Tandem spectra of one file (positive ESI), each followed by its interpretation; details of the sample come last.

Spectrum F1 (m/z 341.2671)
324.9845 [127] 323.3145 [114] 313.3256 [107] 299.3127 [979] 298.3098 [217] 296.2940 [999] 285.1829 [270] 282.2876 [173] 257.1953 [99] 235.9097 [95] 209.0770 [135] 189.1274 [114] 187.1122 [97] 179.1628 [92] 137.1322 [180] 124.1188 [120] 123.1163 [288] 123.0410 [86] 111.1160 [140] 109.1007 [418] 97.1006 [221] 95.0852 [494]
Fragments with one fitting formula: 137.1322 C10H17+, 123.1163 C9H15+, 111.1160 C8H15+, 109.1007 C8H13+, 97.1006 C7H13+, 95.0852 C7H11+. Observed at 1546 s.

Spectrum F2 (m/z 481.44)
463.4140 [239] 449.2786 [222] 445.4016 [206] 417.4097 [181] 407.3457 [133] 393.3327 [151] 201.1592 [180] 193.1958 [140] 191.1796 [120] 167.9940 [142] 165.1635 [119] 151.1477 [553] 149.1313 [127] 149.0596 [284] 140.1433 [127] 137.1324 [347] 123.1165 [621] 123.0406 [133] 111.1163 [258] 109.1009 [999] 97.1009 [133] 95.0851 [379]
Fragments with one fitting formula: 165.1635 C12H21+, 151.1477 C11H19+, 149.1313 C11H17+, 140.1433 C9H18N+, 137.1324 C10H17+, 123.1165 C9H15+, 111.1163 C8H15+, 109.1009 C8H13+, 97.1009 C7H13+, 95.0851 C7H11+. Observed at 1551 s.

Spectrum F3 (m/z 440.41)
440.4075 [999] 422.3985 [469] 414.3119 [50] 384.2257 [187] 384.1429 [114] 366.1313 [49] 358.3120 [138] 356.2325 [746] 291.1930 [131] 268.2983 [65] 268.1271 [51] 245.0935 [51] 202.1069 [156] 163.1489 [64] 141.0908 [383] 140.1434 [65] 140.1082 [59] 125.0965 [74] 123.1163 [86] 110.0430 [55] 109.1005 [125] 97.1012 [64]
Fragments with one fitting formula: 141.0908 C8H13O2+, 140.1434 C9H18N+, 125.0965 C8H13O+, 123.1163 C9H15+, 109.1005 C8H13+, 97.1012 C7H13+. Observed at 1555 s.

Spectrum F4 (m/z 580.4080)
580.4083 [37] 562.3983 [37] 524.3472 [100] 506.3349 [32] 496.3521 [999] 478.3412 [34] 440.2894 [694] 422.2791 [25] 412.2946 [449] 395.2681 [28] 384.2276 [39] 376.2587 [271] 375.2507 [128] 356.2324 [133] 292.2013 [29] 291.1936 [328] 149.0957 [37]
Unassigned. Observed at 1565 s.

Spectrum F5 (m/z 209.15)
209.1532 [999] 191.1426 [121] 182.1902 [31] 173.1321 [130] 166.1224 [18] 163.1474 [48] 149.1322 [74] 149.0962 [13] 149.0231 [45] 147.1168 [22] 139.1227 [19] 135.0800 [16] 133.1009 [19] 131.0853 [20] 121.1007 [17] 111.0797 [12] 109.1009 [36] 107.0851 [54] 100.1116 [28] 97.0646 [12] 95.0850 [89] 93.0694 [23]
Fragments with one fitting formula: 139.1227 C8H15N2+, 133.1009 C10H13+, 100.1116 C6H14N+. Observed at 1571 s.

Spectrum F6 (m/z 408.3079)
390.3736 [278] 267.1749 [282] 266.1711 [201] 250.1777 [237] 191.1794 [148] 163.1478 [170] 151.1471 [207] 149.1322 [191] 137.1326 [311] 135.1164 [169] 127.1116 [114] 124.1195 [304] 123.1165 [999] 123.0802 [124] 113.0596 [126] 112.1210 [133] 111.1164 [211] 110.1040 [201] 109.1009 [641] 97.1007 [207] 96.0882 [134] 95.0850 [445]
Fragments with one fitting formula: 163.1478 C12H19+, 151.1471 C11H19+, 149.1322 C11H17+, 137.1326 C10H17+, 135.1164 C10H15+, 127.1116 C8H15O+, 123.1165 C9H15+, 123.0802 C8H11O+, 113.0596 C6H9O2+, 111.1164 C8H15+, 109.1009 C8H13+, 97.1007 C7H13+, 95.0850 C7H11+. Observed at 1594 s.

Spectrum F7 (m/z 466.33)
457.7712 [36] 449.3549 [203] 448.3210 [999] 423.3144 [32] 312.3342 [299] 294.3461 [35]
No annotation. Observed at 1602 s.

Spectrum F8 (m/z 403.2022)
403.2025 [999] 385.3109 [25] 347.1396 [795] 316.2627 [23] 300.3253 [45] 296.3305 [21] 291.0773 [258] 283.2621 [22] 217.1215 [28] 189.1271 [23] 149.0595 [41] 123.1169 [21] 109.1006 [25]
No confident match or formula. Observed at 1606 s.

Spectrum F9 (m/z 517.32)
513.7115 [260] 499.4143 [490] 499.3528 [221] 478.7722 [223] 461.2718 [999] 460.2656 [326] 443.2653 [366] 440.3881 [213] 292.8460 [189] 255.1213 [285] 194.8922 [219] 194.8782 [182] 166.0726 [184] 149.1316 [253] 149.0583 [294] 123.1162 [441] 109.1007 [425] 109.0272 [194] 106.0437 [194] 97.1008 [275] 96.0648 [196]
Fragments with one fitting formula: 149.1316 C11H17+, 123.1162 C9H15+, 109.1007 C8H13+, 97.1008 C7H13+. Observed at 1607 s.

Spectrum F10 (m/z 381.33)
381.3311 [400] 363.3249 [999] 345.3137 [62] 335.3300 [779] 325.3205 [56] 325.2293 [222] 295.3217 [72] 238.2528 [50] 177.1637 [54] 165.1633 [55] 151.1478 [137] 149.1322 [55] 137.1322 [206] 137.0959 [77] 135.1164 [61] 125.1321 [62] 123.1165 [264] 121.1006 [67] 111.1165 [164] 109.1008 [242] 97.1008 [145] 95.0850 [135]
Fragments with one fitting formula: 165.1633 C12H21+, 151.1478 C11H19+, 149.1322 C11H17+, 137.1322 C10H17+, 137.0959 C9H13O+, 135.1164 C10H15+, 125.1321 C9H17+, 123.1165 C9H15+, 121.1006 C9H13+, 111.1165 C8H15+, 109.1008 C8H13+, 97.1008 C7H13+, 95.0850 C7H11+. Observed at 1610 s.

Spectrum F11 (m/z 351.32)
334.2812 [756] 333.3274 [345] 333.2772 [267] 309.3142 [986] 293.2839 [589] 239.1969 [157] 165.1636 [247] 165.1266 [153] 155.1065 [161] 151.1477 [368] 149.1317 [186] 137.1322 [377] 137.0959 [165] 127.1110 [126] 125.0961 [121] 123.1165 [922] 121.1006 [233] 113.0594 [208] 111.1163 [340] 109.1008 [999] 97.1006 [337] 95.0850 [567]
Fragments with one fitting formula: 151.1477 C11H19+, 149.1317 C11H17+, 137.1322 C10H17+, 137.0959 C9H13O+, 125.0961 C8H13O+, 123.1165 C9H15+, 121.1006 C9H13+, 111.1163 C8H15+, 109.1008 C8H13+, 97.1006 C7H13+, 95.0850 C7H11+. Observed at 1616 s.

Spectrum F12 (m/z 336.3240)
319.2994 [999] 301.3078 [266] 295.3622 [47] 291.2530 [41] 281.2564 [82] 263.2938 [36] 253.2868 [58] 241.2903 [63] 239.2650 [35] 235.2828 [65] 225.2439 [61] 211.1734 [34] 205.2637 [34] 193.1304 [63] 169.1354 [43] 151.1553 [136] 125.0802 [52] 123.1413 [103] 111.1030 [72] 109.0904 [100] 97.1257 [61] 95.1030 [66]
Unassigned. Observed at 1618 s.

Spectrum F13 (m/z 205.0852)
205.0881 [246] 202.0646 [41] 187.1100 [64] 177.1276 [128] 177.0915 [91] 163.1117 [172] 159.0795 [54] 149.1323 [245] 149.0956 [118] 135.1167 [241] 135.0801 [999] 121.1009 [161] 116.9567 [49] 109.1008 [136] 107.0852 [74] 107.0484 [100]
Fragments with one fitting formula: 135.0801 C9H11O+, 121.1009 C9H13+, 107.0852 C8H11+. Observed at 1620 s.

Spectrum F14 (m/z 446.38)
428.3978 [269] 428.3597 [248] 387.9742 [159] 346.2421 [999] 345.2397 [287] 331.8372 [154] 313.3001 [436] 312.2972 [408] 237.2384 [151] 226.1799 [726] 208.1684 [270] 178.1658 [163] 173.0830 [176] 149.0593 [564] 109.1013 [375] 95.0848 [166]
Fragments with one fitting formula: 109.1013 C8H13+, 95.0848 C7H11+. Observed at 1625 s.

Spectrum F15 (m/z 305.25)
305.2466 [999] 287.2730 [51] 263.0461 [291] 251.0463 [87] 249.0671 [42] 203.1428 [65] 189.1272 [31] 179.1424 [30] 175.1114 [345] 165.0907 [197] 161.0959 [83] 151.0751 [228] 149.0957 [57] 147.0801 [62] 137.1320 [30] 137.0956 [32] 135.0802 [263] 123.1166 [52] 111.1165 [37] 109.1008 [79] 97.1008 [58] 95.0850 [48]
Fragments with one fitting formula: 97.1008 C7H13+, 95.0850 C7H11+. Observed at 1628 s.

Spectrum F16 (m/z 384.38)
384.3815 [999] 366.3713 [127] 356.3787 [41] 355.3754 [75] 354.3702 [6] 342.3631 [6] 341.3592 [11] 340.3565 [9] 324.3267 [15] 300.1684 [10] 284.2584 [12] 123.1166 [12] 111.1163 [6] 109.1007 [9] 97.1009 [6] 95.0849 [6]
Fragments with one fitting formula: 123.1166 C9H15+, 109.1007 C8H13+. Observed at 1629 s.

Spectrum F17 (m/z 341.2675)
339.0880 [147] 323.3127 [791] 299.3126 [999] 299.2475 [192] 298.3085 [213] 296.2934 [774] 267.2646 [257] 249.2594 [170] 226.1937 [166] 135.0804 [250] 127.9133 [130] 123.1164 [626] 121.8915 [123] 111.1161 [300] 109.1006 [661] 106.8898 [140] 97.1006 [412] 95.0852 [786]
Fragments with one fitting formula: 135.0804 C9H11O+, 123.1164 C9H15+, 111.1161 C8H15+, 109.1006 C8H13+, 97.1006 C7H13+, 95.0852 C7H11+. Observed at 1639 s.

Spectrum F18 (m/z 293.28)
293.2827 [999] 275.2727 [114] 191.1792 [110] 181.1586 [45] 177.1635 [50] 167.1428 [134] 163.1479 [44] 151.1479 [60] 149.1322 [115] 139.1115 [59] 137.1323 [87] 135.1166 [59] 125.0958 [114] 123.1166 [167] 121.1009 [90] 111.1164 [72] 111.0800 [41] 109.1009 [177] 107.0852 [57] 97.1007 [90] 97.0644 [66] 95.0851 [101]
Not annotated. Observed at 1641 s.

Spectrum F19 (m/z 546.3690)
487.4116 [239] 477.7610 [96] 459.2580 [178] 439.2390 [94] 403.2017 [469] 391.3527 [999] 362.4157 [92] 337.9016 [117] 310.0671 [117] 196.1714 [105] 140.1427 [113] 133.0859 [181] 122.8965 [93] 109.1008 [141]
Fragments with one fitting formula: 140.1427 C9H18N+, 133.0859 C6H13O3+, 109.1008 C8H13+. Commonly read as 133.0859 (polyethylene glycol unit), though other structures fit. Observed at 1653 s.

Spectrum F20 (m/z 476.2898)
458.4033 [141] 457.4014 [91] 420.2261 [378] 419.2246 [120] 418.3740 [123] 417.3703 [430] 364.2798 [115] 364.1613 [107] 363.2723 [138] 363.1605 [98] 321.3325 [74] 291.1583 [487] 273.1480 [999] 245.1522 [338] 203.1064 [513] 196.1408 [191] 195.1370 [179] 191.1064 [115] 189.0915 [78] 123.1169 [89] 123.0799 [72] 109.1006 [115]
Fragments with one fitting formula: 123.1169 C9H15+, 109.1006 C8H13+. Observed at 1654 s.

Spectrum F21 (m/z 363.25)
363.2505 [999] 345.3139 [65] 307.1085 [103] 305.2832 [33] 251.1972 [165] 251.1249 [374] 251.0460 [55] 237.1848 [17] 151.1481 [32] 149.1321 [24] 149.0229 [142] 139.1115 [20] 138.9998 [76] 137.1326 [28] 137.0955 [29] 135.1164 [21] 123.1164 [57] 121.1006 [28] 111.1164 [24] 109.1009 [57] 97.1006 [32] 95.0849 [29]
Fragments with one fitting formula: 151.1481 C11H19+, 149.1321 C11H17+, 139.1115 C9H15O+, 137.1326 C10H17+, 135.1164 C10H15+, 123.1164 C9H15+, 121.1006 C9H13+, 111.1164 C8H15+, 109.1009 C8H13+, 97.1006 C7H13+, 95.0849 C7H11+. Observed at 1662 s.

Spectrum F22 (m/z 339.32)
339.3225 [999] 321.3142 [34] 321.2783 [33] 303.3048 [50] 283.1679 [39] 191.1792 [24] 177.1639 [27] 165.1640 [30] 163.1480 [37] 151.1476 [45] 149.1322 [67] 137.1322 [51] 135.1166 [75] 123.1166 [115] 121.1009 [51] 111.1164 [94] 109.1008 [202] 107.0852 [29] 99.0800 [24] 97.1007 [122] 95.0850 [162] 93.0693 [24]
Fragments with one fitting formula: 137.1322 C10H17+, 135.1166 C10H15+, 123.1166 C9H15+, 121.1009 C9H13+, 111.1164 C8H15+, 109.1008 C8H13+, 107.0852 C8H11+, 97.1007 C7H13+, 95.0850 C7H11+, 93.0693 C7H9+. Observed at 1672 s.

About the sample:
Species: Homo sapiens
Instrument: LTQ Orbitrap Velos
Study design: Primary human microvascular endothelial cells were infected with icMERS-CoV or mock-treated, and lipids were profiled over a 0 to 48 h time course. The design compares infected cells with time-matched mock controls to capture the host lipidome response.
This injection: method: lipidomics, positive mode, HSS T3 column, LTQ Orbitrap Velos; time: 24 h; extract: MPLEx chloroform phase (lipids); treatment: mock infection; material: primary human microvascular endothelial cells
Dataset: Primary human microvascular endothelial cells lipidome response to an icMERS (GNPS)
Tags: omics, lipidomics, MERS-CoV
Repository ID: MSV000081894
